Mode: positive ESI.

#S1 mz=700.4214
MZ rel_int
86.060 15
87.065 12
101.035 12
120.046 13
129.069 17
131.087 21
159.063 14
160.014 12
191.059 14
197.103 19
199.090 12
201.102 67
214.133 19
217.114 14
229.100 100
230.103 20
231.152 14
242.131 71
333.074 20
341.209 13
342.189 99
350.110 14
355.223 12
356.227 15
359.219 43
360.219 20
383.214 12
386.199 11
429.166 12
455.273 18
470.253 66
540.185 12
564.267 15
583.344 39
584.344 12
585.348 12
Small ions: 131.087 C10H11+, 129.069 C10H9+, 86.060 C4H8NO+. No confident formula. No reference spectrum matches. tR 3.4 min.

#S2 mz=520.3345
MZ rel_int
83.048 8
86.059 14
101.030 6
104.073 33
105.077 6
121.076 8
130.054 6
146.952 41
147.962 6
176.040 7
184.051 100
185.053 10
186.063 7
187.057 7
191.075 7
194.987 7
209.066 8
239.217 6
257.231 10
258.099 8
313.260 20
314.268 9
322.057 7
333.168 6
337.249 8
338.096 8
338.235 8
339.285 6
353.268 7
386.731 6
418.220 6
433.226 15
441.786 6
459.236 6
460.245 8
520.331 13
Small ions: 121.076 C7H9N2+, 86.059 C4H8NO+. No confident formula. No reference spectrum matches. tR 5.0 min.

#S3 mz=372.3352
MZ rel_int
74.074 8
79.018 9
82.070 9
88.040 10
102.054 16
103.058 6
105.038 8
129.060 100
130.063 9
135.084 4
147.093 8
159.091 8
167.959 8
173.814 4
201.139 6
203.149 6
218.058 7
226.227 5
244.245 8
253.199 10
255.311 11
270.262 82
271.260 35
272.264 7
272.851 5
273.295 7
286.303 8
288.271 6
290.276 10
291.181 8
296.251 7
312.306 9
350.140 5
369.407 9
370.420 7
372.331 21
Small ions: 159.091 C10H11N2+, 102.054 C4H8NO2+, 88.040 C3H6NO2+, 79.018 C5H3O+. No confident formula. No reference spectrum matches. tR 5.2 min.

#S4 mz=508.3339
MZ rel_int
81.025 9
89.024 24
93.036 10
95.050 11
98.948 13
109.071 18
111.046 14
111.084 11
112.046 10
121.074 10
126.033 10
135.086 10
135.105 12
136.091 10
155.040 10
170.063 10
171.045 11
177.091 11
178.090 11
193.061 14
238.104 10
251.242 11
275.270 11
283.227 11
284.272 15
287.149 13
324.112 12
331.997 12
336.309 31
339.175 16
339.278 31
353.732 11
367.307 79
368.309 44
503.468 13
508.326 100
Small ions: 95.050 C6H7O+, 89.024 C3H5O3+. No confident formula. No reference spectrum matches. tR 5.7 min.

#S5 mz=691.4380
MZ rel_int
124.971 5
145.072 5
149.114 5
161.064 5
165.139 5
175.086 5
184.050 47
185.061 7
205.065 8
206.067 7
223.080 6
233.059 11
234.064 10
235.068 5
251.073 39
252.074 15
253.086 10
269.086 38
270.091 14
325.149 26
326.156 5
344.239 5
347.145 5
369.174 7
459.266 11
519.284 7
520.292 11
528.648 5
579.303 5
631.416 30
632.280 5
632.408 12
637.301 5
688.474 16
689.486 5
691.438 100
Precursor loses C2H4O2 to 631.416. Small ions: 165.139 C10H17N2+. No confident formula. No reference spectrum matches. tR 6.2 min.

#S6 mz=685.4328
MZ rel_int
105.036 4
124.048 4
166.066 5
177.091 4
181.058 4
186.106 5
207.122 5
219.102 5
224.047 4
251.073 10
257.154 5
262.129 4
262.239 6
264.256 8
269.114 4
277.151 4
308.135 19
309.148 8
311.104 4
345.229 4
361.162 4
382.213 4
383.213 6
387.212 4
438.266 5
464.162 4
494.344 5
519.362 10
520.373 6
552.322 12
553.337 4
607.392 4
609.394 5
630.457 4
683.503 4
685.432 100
Best ion formula, uncertain: C42H63NaO4P+. Another ion of the same compound would help confirm this. tR 6.6 min.

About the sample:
Sample origin: Homo sapiens
Acquired on: maXis
Sample: method: C18 reversed-phase, positive ESI, maXis qTOF; material: sputum
Project: Cross Sectional CF Sputum Samples
